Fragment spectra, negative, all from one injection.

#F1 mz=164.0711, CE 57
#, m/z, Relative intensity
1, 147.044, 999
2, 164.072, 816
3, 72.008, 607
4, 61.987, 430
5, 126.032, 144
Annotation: The ion is C9H10NO2-. This scan alone may not settle the call. tR 1.8 min.

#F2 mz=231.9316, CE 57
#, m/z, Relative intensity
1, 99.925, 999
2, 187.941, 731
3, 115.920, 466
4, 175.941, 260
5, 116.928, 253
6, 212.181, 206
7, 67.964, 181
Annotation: Reads as inorganic or metal-containing ion. tR 1.9 min.

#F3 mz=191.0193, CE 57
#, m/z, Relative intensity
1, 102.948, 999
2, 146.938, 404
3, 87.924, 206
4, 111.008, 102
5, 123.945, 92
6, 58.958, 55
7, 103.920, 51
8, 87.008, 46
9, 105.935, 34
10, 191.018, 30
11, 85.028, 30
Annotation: The ion is C6H7O7-. This scan alone may not settle the call. Some main peaks are unassigned, so the spectrum may be mixed. The spectrum may be mixed. tR 1.8 min.

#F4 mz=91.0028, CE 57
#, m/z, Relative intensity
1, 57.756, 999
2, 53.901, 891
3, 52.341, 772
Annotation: Reads as inorganic or metal-containing ion. This scan alone may not settle the call. tR 2.1 min.

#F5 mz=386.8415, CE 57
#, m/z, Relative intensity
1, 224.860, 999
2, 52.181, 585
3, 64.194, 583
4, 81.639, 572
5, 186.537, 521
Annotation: Reads as inorganic or metal-containing ion. This scan alone may not settle the call. tR 2.0 min.

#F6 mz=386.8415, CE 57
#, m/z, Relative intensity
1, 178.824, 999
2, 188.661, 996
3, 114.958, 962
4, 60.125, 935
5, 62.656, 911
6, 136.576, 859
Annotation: Reads as inorganic or metal-containing ion. This scan alone may not settle the call. tR 2.1 min.

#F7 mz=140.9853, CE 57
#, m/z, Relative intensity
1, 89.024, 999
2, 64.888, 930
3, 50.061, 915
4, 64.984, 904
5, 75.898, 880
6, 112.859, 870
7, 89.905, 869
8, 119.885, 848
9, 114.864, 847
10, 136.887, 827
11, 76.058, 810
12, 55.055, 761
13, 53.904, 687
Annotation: Reads as inorganic or metal-containing ion. tR 2.0 min.

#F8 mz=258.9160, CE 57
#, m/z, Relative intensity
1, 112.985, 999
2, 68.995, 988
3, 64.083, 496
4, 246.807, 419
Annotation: Reads as inorganic or metal-containing ion. This scan alone may not settle the call. tR 1.9 min.

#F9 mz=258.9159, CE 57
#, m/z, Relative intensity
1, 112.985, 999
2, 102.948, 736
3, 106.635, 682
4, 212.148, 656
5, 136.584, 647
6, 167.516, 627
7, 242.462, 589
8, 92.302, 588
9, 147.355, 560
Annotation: Reads as inorganic or metal-containing ion. This scan alone may not settle the call. tR 2.1 min.

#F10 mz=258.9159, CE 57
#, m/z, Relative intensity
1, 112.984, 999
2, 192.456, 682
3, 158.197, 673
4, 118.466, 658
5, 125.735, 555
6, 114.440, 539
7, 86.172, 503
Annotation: Reads as inorganic or metal-containing ion. This scan alone may not settle the call. tR 2.0 min.

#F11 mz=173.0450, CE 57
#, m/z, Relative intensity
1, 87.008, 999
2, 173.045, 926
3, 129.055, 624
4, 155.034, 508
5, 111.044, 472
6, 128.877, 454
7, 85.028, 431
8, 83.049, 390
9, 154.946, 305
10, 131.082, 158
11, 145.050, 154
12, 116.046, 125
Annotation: Losses from the precursor: H2O to 155.034, CO to 145.050, CO2 to 129.055. Formula: undetermined. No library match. tR 1.8 min.

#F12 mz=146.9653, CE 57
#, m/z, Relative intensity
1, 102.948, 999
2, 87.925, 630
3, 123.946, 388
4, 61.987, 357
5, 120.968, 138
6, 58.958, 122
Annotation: Reads as inorganic or metal-containing ion. The spectrum may be mixed. tR 2.1 min.

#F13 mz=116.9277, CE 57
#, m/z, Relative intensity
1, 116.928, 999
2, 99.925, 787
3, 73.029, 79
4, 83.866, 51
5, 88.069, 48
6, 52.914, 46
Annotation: Reads as inorganic or metal-containing ion. tR 2.0 min.

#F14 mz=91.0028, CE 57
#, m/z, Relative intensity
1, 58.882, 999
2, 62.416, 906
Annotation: Reads as inorganic or metal-containing ion. This scan alone may not settle the call. tR 2.0 min.

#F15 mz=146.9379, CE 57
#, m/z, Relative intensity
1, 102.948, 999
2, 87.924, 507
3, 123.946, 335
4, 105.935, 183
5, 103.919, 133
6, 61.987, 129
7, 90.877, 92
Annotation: Reads as inorganic or metal-containing ion. tR 1.7 min.

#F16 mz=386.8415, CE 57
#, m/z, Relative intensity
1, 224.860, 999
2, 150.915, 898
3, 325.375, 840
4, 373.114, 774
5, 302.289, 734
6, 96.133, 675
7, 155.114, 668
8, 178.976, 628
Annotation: Reads as inorganic or metal-containing ion. This scan alone may not settle the call. tR 1.9 min.

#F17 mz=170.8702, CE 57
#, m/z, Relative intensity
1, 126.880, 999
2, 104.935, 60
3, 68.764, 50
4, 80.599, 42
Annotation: Reads as inorganic or metal-containing ion. This scan alone may not settle the call. tR 2.1 min.

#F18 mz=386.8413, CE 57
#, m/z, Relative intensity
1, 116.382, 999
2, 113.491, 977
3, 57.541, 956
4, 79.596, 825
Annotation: Reads as inorganic or metal-containing ion. This scan alone may not settle the call. tR 1.8 min.

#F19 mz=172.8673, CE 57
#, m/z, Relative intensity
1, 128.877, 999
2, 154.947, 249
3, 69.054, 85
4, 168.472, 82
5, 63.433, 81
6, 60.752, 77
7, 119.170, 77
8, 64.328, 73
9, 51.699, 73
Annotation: Reads as inorganic or metal-containing ion. This scan alone may not settle the call. tR 2.1 min.

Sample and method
Instrument: Thermo Q Exactive HF hybrid Orbitrap
Study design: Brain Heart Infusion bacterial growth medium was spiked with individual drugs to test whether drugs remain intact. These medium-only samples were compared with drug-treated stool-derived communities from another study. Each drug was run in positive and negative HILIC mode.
Run type: blank
Data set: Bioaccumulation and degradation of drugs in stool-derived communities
